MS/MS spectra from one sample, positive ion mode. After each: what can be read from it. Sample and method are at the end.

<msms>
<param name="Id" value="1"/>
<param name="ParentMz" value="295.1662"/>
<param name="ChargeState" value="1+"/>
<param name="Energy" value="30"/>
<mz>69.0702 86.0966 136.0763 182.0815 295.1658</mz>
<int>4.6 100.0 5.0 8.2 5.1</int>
<annotation>"C5H9+" "C5H12N+" "C8H10NO+" "C9H12NO3+" "precursor"</annotation>
</msms>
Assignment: [M+H]+ of C15H22N2O4; a weak lead is H-Leu-Tyr-OH, CC(C)CC(N)C(=O)NC(Cc1ccc(O)cc1)C(=O)O or something close to it. Class: Carboxylic acids and derivatives. Estimated probability 0.65. Retention time: 7.2 min.
Chance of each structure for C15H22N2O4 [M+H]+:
- 65% H-Leu-Tyr-OH, CC(C)CC(N)C(=O)NC(Cc1ccc(O)cc1)C(=O)O
- 11% Ile-Tyr, CCC(C)C(N)C(=O)NC(Cc1ccc(O)cc1)C(=O)O
- 24% none of these

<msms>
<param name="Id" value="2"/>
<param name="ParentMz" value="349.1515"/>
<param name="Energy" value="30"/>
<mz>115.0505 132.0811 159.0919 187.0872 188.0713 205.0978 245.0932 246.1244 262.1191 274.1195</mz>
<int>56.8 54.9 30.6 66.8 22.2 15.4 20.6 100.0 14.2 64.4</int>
<annotation>"C4H7N2O2+" "C9H10N+" "C10H11N2+" "C11H11N2O+" "C11H10NO2+" "C11H13N2O2+" "C13H13N2O3+" "C13H16N3O2+" "C13H16N3O3+" "C14H16N3O3+"</annotation>
</msms>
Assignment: [M+H]+ of C16H20N4O5; probably NC(CO)C(=O)NC(Cc1c[nH]c2ccccc12)C(=O)NCC(=O)O or a near isomer. Class: Carboxylic acids and derivatives. Estimated probability 0.71. Retention time: 8.1 min.
Chance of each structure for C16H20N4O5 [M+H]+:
- 71% NC(CO)C(=O)NC(Cc1c[nH]c2ccccc12)C(=O)NCC(=O)O
- 29% none of these

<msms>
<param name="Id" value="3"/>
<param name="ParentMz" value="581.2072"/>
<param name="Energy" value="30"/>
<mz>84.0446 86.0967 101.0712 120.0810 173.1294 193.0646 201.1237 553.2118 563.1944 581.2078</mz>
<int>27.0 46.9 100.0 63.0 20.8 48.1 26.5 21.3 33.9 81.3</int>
<annotation>"C4H6NO+" "C5H12N+" "C4H9N2O+" "C8H10N+" "C8H17N2O2+" "" "C9H17N2O3+" "C20H37N6O8S2+" "" "precursor"</annotation>
</msms>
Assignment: Likely formula C21H36N6O9S2 ([M+H]+, ion C21H37N6O9S2+). A better scan would help confirm this. Estimated probability 0.88. Retention time: 8.1 min.

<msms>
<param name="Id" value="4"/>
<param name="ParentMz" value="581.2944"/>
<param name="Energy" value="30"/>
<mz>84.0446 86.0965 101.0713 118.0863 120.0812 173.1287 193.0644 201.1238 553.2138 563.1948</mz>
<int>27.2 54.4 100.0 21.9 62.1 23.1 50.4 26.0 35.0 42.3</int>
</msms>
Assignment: By mass alone: 173.1287 C8H17N2O2+, 120.0812 C8H10N+, 118.0863 C5H12NO2+, 101.0713 C4H9N2O+, 86.0965 C5H12N+, 84.0446 C4H6NO+. Tentative formulas, best first: C26H41N6O9+ (80% of fragment height). The spectrum may be mixed. Retention time: 8.1 min.

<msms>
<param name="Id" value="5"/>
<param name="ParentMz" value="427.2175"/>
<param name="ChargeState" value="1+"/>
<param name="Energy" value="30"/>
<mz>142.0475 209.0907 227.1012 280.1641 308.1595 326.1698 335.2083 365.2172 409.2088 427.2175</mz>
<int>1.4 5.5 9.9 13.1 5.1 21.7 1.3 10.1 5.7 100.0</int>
<annotation>"C4H9NNaO3+" "C8H14N2NaO3+" "C8H16N2NaO4+" "C12H23N3NaO3+" "C13H23N3NaO4+" "C13H25N3NaO5+" "C17H27N4O3+" "C16H30N4NaO4+" "" "precursor"</annotation>
</msms>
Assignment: Best ion formula, uncertain: C17H32N4NaO7+. Estimated probability 0.84. Retention time: 8.2 min.

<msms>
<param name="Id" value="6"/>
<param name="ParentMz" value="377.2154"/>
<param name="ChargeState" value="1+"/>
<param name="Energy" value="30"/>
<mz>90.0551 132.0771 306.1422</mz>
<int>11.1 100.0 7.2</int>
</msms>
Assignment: By mass alone: 90.0551 C3H8NO2+. Retention time: 8.2 min.

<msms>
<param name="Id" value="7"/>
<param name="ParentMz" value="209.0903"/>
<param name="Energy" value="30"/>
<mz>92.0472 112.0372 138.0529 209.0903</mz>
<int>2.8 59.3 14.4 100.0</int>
<annotation>"C4H7NNa+" "C3H7NNaO2+" "C5H9NNaO2+" "precursor"</annotation>
</msms>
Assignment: Best ion formula, uncertain: C8H14N2NaO3+. Estimated probability 0.52. Retention time: 8.2 min.
Chance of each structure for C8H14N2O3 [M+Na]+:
- 41% Alanyl-proline, CC(N)C(=O)N1CCCC1C(=O)O
- 59% none of these

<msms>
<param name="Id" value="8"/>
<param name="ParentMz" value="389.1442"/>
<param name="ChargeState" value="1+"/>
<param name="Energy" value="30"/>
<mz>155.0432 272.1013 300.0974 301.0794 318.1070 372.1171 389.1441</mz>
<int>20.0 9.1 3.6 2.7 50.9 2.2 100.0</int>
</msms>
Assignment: Tentative formulas, best first: C16H22N4NaO6+ (97% of fragment height). If right, neutral C16H22N4O6, [M+Na]+. Under C16H22N4NaO6+: fragment formulas: 372.1171 C16H19N3NaO6+, 318.1070 C13H17N3NaO5+, 301.0794 C13H14N2NaO5+, 272.1013 C12H15N3NaO3+, 155.0432 C4H8N2NaO3+. Retention time: 8.3 min.

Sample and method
Organism: Homo sapiens
Mass spectrometer: Thermo Q Exactive Plus Orbitrap
Study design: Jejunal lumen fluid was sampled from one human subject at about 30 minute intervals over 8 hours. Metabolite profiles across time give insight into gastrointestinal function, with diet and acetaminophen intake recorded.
Material: jejunum lumen supernatant
Method: HILIC, positive mode
Time: time point 3
This injection: factor: Time point 3
Data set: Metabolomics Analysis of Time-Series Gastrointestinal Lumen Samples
